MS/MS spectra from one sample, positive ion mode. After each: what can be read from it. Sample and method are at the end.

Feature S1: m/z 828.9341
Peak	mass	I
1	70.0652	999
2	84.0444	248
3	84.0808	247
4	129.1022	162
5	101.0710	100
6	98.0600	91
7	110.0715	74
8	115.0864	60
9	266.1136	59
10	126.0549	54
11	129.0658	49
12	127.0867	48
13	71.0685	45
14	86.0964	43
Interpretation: Small ions: 129.1022 C6H13N2O+, 126.0549 C6H8NO2+, 115.0864 C5H11N2O+, 110.0715 C5H8N3+, 101.0710 C4H9N2O+, 98.0600 C5H8NO+, 84.0808 C5H10N+, 84.0444 C4H6NO+, 70.0652 C4H8N+. Retention time: 3.5 min.

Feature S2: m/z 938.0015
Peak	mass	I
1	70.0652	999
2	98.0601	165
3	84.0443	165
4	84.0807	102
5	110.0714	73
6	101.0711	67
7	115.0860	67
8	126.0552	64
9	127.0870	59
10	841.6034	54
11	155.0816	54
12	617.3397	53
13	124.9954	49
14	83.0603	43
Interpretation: Small ions: 155.0816 C7H11N2O2+, 127.0870 C6H11N2O+, 126.0552 C6H8NO2+, 115.0860 C5H11N2O+, 110.0714 C5H8N3+, 101.0711 C4H9N2O+, 98.0601 C5H8NO+, 84.0807 C5H10N+, 84.0443 C4H6NO+, 70.0652 C4H8N+. Retention time: 3.6 min.

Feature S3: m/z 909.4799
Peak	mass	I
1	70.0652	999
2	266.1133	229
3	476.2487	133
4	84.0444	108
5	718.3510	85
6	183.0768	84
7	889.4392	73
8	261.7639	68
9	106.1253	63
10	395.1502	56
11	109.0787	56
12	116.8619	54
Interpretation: Small ions: 84.0444 C4H6NO+, 70.0652 C4H8N+. Retention time: 3.7 min.

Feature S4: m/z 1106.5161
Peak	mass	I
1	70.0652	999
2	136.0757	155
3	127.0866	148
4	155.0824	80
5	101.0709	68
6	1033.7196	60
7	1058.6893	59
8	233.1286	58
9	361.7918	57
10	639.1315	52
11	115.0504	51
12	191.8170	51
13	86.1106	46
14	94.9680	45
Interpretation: Small ions: 136.0757 C8H10NO+, 127.0866 C6H11N2O+, 115.0504 C4H7N2O2+, 101.0709 C4H9N2O+, 70.0652 C4H8N+. Retention time: 3.9 min.

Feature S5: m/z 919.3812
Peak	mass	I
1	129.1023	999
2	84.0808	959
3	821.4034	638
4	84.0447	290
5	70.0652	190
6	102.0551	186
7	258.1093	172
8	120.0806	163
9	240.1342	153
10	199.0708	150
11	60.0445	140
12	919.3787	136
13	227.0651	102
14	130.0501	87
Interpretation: Losses from the precursor: H3PO4 to 821.4034. Small ions: 130.0501 C5H8NO3+, 129.1023 C6H13N2O+, 120.0806 C8H10N+, 102.0551 C4H8NO2+, 84.0808 C5H10N+, 84.0447 C4H6NO+, 70.0652 C4H8N+, 60.0445 C2H6NO+. Retention time: 4.0 min.

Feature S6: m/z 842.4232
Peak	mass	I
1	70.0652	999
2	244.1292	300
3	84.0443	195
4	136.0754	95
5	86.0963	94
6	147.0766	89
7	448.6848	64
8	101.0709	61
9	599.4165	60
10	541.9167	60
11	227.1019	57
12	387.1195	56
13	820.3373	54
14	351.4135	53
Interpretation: Small ions: 147.0766 C5H11N2O3+, 136.0754 C8H10NO+, 101.0709 C4H9N2O+, 86.0963 C5H12N+, 84.0443 C4H6NO+, 70.0652 C4H8N+. Retention time: 4.1 min.

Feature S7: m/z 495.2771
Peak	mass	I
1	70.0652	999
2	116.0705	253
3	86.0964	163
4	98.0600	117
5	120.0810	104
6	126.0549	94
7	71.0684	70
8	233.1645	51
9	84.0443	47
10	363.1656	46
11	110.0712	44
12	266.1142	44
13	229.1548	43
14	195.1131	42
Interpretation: Small ions: 126.0549 C6H8NO2+, 120.0810 C8H10N+, 116.0705 C5H10NO2+, 98.0600 C5H8NO+, 86.0964 C5H12N+, 70.0652 C4H8N+. Retention time: 4.1 min.

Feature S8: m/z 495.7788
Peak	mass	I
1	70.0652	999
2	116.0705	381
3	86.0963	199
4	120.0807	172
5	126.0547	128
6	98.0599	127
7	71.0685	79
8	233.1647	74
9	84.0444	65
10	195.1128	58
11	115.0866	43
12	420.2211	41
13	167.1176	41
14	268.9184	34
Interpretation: Small ions: 126.0547 C6H8NO2+, 120.0807 C8H10N+, 116.0705 C5H10NO2+, 98.0599 C5H8NO+, 86.0963 C5H12N+, 84.0444 C4H6NO+, 70.0652 C4H8N+. Retention time: 4.2 min.

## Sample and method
Sample origin: Homo sapiens
Instrument: Q Exactive
Treatment: after Trikafta
Clinical group: cystic fibrosis
Study: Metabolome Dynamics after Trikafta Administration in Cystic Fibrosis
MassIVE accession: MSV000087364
